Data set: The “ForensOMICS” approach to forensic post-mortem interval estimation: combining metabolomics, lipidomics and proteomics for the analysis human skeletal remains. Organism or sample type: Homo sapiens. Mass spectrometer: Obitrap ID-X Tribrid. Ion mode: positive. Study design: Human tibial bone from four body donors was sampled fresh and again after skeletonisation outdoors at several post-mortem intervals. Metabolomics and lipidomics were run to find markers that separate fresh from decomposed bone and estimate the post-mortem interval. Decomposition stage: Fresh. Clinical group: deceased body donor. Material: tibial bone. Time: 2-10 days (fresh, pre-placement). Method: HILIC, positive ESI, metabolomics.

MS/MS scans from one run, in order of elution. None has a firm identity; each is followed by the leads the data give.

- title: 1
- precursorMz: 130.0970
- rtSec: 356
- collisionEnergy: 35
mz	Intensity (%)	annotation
57.0695	8.5	C4H9+ (loss of CH3N3O)
60.0552	5.1
70.0647	100.0	C4H8N+ (loss of CH4N2O)
71.0487	9.0	C4H7O+ (loss of CH5N3)
74.0960	5.0	C4H12N+ (loss of CN2O)
84.0440	2.2
86.0961	1.6
88.0754	1.6
88.1116	42.6
112.0863	4.7	C5H10N3+ (loss of H2O)
130.0969	7.0	C5H12N3O+ (precursor)
END
Likely formula C5H11N3O ([M+H]+, ion C5H12N3O+). Confidence 0.86. The spectrum may be mixed.
Chance of each structure for C5H11N3O [M+H]+: 30% 4-guanidinobutanal, N=C(N)NCCCC=O; 15% 2-hydroxypyrrolidine-1-carboximidamide, N=C(N)N1CCCC1O; 55% other

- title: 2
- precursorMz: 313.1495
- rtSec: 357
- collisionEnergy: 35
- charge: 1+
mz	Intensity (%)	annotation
65.9867	12.0
70.0647	100.0	C4H8N+
115.0860	66.8	C5H11N2O+
122.9232	11.7
END
Ion formula probably C13H21N4O5+. Confidence 0.83.
Chance of each structure for C13H20N4O5 [M+H]+: 7% C=C(NC(=O)CCC(N)C(=O)O)C(=O)N1CCCC1C(N)=O (in silico); 3% CC=C(NC=O)C(=O)NC(CO)C(=O)N1CCCC1C(N)=O (in silico); 3% C=C(NC(=O)CNC(=O)C(C)O)C(=O)N1CCCC1C(N)=O (in silico); 87% other

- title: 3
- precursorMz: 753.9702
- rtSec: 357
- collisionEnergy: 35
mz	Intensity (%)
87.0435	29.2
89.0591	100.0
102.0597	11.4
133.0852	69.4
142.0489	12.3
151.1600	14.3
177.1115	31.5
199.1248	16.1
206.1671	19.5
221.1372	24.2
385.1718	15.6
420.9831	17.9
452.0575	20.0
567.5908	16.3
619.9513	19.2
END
No confident formula. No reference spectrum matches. The spectrum may be mixed.

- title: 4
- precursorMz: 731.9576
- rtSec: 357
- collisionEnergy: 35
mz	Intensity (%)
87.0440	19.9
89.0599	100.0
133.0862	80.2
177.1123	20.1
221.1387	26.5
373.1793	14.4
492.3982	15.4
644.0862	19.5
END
No confident formula. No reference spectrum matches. The spectrum may be mixed.

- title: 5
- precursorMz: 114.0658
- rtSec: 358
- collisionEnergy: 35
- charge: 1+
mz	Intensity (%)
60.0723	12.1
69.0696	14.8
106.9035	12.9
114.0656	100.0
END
Ion formula probably C4H8N3O+. A better scan would help confirm this.

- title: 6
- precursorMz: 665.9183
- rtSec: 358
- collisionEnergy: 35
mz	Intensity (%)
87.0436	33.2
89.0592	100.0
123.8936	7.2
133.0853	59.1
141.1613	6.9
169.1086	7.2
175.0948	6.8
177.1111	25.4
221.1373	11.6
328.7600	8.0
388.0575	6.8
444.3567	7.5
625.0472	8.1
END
No confident formula. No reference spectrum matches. The spectrum may be mixed.

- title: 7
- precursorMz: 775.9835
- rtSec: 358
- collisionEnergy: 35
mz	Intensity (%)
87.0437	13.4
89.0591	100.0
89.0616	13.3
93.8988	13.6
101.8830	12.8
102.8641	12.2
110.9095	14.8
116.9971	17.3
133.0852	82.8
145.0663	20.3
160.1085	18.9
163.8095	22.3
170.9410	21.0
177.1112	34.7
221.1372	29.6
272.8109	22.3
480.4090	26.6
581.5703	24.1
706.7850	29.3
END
No confident formula. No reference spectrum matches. The spectrum may be mixed.

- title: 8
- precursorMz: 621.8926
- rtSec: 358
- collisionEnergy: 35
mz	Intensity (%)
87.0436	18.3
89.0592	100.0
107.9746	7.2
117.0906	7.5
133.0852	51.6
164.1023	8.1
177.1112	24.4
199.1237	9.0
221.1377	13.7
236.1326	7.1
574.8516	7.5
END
No confident formula. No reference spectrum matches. The spectrum may be mixed.
